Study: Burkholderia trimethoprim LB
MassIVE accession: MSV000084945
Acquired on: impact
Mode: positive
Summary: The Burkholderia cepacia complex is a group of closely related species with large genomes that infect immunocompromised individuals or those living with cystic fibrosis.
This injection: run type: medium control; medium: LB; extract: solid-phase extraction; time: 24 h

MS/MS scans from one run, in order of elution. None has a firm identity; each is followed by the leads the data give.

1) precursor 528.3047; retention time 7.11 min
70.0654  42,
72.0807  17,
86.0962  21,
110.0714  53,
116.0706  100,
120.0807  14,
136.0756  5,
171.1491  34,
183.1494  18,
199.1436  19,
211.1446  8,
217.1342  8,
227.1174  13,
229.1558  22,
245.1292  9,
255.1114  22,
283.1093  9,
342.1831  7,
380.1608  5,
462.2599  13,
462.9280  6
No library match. No confident formula. Fragments with one fitting formula: 171.1491 C9H19N2O+, 116.0706 C5H10NO2+, 86.0962 C5H12N+, 72.0807 C4H10N+, 70.0654 C4H8N+.

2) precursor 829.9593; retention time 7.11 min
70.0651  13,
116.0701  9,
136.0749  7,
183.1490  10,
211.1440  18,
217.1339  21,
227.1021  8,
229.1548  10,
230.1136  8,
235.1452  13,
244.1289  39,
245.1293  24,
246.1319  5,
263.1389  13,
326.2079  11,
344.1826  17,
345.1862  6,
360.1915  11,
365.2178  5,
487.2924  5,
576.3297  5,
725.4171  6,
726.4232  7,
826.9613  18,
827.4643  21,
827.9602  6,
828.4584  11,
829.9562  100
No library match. No confident formula. Fragments with one fitting formula: 116.0701 C5H10NO2+, 70.0651 C4H8N+.

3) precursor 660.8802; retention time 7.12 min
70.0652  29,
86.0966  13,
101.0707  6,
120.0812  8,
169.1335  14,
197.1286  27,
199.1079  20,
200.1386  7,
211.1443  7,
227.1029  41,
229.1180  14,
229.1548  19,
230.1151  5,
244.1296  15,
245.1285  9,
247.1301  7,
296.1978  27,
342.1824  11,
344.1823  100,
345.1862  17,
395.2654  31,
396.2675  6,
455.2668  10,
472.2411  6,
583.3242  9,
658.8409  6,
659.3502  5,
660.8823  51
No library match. No confident formula. Fragments with one fitting formula: 169.1335 C9H17N2O+, 101.0707 C4H9N2O+, 86.0966 C5H12N+, 70.0652 C4H8N+.
